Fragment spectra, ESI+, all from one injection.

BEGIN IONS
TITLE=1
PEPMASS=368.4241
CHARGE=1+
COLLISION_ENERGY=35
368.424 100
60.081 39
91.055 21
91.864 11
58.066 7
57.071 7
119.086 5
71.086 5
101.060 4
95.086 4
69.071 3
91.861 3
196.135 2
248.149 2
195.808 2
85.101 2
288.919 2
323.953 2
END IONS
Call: C25H54N+; most likely C25H54N as [M]+. No structure assigned. Observed at 3.1 min.
Annotated peaks: 57.071 = C4H9+; 58.066 = C3H8N+; 60.081 = C3H10N+; 69.071 = C5H9+; 71.086 = C5H11+; 85.101 = C6H13+; 368.424 = C25H54N+ precursor
Ranked candidates for C25H54N [M]+: docosyl(trimethyl)azanium, CCCCCCCCCCCCCCCCCCCCCC[N+](C)(C)C, p=39%; something else, p=61%

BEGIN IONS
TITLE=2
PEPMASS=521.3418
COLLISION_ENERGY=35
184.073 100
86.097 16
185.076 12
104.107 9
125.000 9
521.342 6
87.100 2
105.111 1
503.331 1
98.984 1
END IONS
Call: Probably LPC 18:2, C26H50NO7P, as [M+H]+. What was isolated is the M+1 isotope of that ion. Observed at 3.8 min.

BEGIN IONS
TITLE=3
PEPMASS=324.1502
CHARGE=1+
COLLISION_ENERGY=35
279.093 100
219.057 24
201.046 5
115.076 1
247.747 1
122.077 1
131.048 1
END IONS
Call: Tentative composition C20H23NOP+. Observed at 3.9 min.

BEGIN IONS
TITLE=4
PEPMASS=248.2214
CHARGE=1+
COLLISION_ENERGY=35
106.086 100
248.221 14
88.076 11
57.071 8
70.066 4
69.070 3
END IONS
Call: C13H30NO3+; most likely C13H29NO3 as [M+H]+. No structure assigned. Observed at 3.5 min.
Annotated peaks: 57.071 = C4H9+; 70.066 = C4H8N+; 88.076 = C4H10NO+; 106.086 = C4H12NO2+; 248.221 = C13H30NO3+ precursor

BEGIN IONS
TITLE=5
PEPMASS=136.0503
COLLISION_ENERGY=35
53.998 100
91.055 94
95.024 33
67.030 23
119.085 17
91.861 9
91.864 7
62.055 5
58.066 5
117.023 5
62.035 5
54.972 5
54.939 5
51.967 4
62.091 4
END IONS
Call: Tentative composition C6H6N3O+. This spectrum alone may not be enough to confirm it. Observed at 3.8 min.
Annotated peaks: 53.998 = C2NO+ (loss of C4H6N2); 67.030 = C3H3N2+ (loss of C3H3NO); 95.024 = C4H3N2O+ (loss of C2H3N)

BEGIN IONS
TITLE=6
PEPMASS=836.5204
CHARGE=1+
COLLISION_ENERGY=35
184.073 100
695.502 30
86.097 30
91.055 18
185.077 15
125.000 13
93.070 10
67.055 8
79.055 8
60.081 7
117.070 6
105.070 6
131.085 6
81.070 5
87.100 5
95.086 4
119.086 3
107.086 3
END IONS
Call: The ion is C49H75NO8P+. Likely class: Glycerophospholipids. This scan alone may not settle the call. Observed at 3.1 min.
Annotated peaks: 60.081 = C3H10N+; 67.055 = C5H7+; 79.055 = C6H7+; 81.070 = C6H9+; 86.097 = C5H12N+; 91.055 = C7H7+; 93.070 = C7H9+; 105.070 = C8H9+; 117.070 = C9H9+; 125.000 = C2H6O4P+; 131.085 = C10H11+; 184.073 = C5H15NO4P+

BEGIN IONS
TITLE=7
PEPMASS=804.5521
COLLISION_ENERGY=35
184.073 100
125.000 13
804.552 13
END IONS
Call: Lipid PC 38:7 (C46H78NO8P, [M+H]+); chains and positions are not fixed. Observed at 3.3 min.
Annotated peaks: 125.000 = C2H6O4P+; 184.073 = C5H15NO4P+; 804.552 = C46H79NO8P+ precursor

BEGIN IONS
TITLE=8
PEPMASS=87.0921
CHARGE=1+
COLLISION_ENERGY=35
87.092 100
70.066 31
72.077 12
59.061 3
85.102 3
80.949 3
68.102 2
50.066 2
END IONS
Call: Losses from the precursor: NH3 to 70.066, C2H4 to 59.061. Fragments with one fitting formula: 70.066 C4H8N+. Often a marker: 70.066 (proline immonium); isomers are possible. Observed at 4.0 min.

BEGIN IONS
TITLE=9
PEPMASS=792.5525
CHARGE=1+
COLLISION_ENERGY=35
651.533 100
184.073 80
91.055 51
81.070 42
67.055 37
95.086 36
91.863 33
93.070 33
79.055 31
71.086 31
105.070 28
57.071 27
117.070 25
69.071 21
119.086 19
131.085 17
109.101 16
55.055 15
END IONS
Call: The ion is C45H79NO8P+. Observed at 3.1 min.
Annotated peaks: 55.055 = C4H7+; 57.071 = C4H9+; 67.055 = C5H7+; 69.071 = C5H9+; 71.086 = C5H11+; 79.055 = C6H7+; 81.070 = C6H9+; 91.055 = C7H7+; 93.070 = C7H9+; 95.086 = C7H11+; 105.070 = C8H9+; 109.101 = C8H13+; 117.070 = C9H9+; 119.086 = C9H11+; 131.085 = C10H11+; 184.073 = C5H15NO4P+

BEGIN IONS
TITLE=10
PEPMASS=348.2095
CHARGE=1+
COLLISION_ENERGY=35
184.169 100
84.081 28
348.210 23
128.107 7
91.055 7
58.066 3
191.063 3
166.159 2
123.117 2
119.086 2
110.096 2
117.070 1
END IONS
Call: Fragments with one fitting formula: 128.107 C7H14NO+, 91.055 C7H7+, 84.081 C5H10N+. Often a marker: 84.081 (lysine or pipecolate immonium); isomers are possible. Observed at 3.2 min.

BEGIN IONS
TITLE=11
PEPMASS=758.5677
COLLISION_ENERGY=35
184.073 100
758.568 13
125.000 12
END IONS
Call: C42H81NO8P+; most likely C42H80NO8P as [M+H]+. No structure assigned. Observed at 3.4 min.
Annotated peaks: 125.000 = C2H6O4P+; 184.073 = C5H15NO4P+; 758.568 = C42H81NO8P+ precursor

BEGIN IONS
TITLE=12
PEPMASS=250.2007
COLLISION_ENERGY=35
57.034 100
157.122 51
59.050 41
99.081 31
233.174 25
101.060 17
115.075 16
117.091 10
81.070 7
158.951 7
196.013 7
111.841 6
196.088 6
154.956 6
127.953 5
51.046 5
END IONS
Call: C12H28NO4+; most likely C12H24O4 as [M+NH4]+. No structure assigned. Observed at 4.1 min.
Annotated peaks: 57.034 = C3H5O+; 59.050 = C3H7O+; 81.070 = C6H9+; 99.081 = C6H11O+; 101.060 = C5H9O2+; 115.075 = C6H11O2+; 117.091 = C6H13O2+; 157.122 = C9H17O2+ (loss of C3H11NO2)

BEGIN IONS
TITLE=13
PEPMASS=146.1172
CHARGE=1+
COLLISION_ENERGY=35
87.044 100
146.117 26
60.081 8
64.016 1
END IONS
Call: Tentatively Acetylcholine, CC(=O)OCC[N+](C)(C)C or a related isomer (C7H16NO2, [M]+). Likely class: Organonitrogen compounds. Observed at 2.8 min.
Annotated peaks: 60.081 = C3H10N+ (loss of C4H6O2); 87.044 = C4H7O2+ (loss of C3H9N); 146.117 = C7H16NO2+ precursor
Ranked candidates for C7H16NO2 [M]+: Acetylcholine, CC(=O)OCC[N+](C)(C)C, p=36%; Deoxycarnitine, C[N+](C)(C)CCCC(=O)O, p=5%; something else, p=59%

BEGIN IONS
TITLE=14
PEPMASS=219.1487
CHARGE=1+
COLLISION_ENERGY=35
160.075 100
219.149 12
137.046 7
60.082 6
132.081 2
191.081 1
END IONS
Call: The ion is C13H19N2O+. Observed at 3.6 min.
Annotated peaks: 60.082 = C3H10N+; 160.075 = C10H10NO+ (loss of C3H9N); 219.149 = C13H19N2O+ precursor
Ranked candidates for C13H19N2O [M]+: Cinobufotenine, C[N+](C)(C)CCc1c[nH]c2ccc(O)cc12, p=30%; something else, p=70%

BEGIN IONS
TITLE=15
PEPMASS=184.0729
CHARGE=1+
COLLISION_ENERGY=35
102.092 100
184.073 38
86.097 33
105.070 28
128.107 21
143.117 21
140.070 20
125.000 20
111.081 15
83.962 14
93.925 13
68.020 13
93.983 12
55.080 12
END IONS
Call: The ion is C5H15NO4P+. This scan alone may not settle the call. Observed at 3.7 min.
Annotated peaks: 86.097 = C5H12N+ (loss of H3PO4); 102.092 = C5H12NO+ (loss of H3O3P); 125.000 = C2H6O4P+ (loss of C3H9N); 184.073 = C5H15NO4P+ precursor

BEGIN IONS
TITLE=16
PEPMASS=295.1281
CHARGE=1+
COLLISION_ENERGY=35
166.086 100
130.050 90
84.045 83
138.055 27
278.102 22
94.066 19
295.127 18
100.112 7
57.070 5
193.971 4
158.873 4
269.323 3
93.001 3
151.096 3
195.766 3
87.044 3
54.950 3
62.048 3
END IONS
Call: Tentatively 2-amino-5-(4-ethoxycarbonylanilino)-5-oxopentanoic acid, CCOC(=O)c1ccc(NC(=O)CCC(N)C(=O)O)cc1 (C14H18N2O5, [M+H]+). Observed at 4.1 min.
Annotated peaks: 57.070 = C4H9+; 84.045 = C4H6NO+; 94.066 = C6H8N+; 100.112 = C6H14N+; 130.050 = C5H8NO3+; 138.055 = C7H8NO2+; 166.086 = C9H12NO2+; 295.127 = C14H19N2O5+ precursor
Ranked candidates for C14H18N2O5 [M+H]+: 2-amino-5-(4-ethoxycarbonylanilino)-5-oxopentanoic acid, CCOC(=O)c1ccc(NC(=O)CCC(N)C(=O)O)cc1, p=61%; something else, p=39%

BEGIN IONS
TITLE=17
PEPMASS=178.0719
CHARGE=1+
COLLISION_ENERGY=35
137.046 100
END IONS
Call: Tentative composition C7H8N5O+. This scan alone may not settle the call. Observed at 2.9 min.
Annotated peaks: 137.046 = C5H5N4O+ (loss of C2H3N)

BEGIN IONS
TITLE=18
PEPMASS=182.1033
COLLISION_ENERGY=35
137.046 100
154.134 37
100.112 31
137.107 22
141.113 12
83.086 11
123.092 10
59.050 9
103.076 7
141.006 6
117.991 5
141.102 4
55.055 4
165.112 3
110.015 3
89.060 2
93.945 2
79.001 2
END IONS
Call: Losses from the precursor: C2H7N to 137.046. Fragments with one fitting formula: 123.092 C7H11N2+, 103.076 C5H11O2+. The spectrum may be mixed. Observed at 4.0 min.

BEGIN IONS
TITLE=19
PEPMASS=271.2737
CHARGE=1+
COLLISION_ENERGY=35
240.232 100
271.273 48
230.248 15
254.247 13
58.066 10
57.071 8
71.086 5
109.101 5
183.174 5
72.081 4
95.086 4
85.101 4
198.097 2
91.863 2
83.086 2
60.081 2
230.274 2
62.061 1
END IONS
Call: Tentatively N-[3-(methylamino)propyl]dodecanamide, CCCCCCCCCCCC(=O)NCCCNC or a related isomer (C16H34N2O, [M+H]+). Observed at 3.0 min.
Annotated peaks: 57.071 = C4H9+; 58.066 = C3H8N+; 71.086 = C5H11+; 72.081 = C4H10N+; 95.086 = C7H11+; 109.101 = C8H13+; 230.248 = C14H32NO+ (loss of C2H3N); 240.232 = C15H30NO+ (loss of CH5N); 254.247 = C16H32NO+ (loss of NH3); 271.273 = C16H35N2O+ precursor
Ranked candidates for C16H34N2O [M+H]+: N-[3-(methylamino)propyl]dodecanamide, CCCCCCCCCCCC(=O)NCCCNC, p=63%; something else, p=37%

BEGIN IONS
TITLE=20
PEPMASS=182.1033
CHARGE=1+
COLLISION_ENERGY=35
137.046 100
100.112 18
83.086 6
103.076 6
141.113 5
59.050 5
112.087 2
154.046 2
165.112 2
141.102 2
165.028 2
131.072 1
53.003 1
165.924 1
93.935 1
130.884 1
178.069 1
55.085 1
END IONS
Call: Losses from the precursor: C2H7N to 137.046. Fragments with one fitting formula: 137.046 C5H5N4O+, 103.076 C5H11O2+. Observed at 3.6 min.

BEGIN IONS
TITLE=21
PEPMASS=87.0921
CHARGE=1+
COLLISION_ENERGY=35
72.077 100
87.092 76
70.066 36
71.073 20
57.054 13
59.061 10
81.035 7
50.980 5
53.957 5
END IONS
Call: Losses from the precursor: NH3 to 70.066, C2H4 to 59.061. Fragments with one fitting formula: 70.066 C4H8N+. Often a marker: 70.066 (proline immonium); isomers are possible. Observed at 3.2 min.

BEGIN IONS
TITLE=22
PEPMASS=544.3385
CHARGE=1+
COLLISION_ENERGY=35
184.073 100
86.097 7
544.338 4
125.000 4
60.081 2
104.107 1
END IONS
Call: A weak lead: LPC 20:4, C28H50NO7P, [M+H]+. Observed at 3.5 min.
Annotated peaks: 86.097 = C5H12N+; 184.073 = C5H15NO4P+; 544.338 = C28H51NO7P+ precursor

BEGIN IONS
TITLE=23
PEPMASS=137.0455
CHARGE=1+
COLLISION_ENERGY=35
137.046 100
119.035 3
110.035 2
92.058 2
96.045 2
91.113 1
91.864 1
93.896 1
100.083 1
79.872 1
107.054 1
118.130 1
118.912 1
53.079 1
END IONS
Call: C5H5N4O+; most likely C5H4N4O as [M+H]+. No structure assigned. Observed at 4.1 min.

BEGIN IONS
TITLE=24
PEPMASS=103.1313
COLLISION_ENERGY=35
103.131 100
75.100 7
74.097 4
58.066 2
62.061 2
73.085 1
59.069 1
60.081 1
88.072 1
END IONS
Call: Losses from the precursor: C2H4 to 75.100. Observed at 3.7 min.

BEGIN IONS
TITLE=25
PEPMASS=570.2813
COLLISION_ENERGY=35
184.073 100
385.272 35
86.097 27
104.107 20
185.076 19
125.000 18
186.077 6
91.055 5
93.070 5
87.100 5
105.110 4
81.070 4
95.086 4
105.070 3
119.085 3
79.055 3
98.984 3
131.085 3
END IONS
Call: A weak lead: LPS 22:6, C28H44NO9P, [M+H]+. This scan alone may not settle the call. The spectrum may be mixed. Observed at 3.9 min.
Annotated peaks: 86.097 = C5H12N+; 91.055 = C7H7+; 93.070 = C7H9+; 104.107 = C5H14NO+; 125.000 = C2H6O4P+; 184.073 = C5H15NO4P+

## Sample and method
Acquired on: Thermo Q Exactive Orbitrap
This injection: run type: pooled QC; material: Eye tissue; chromatography: HILIC; Thermo Accucore Amide HILIC (150 x 2.1mm, 2.6um)
Data set: Metabolomic analysis of Axon Regeneration in Xenopus laevis Retina
Repository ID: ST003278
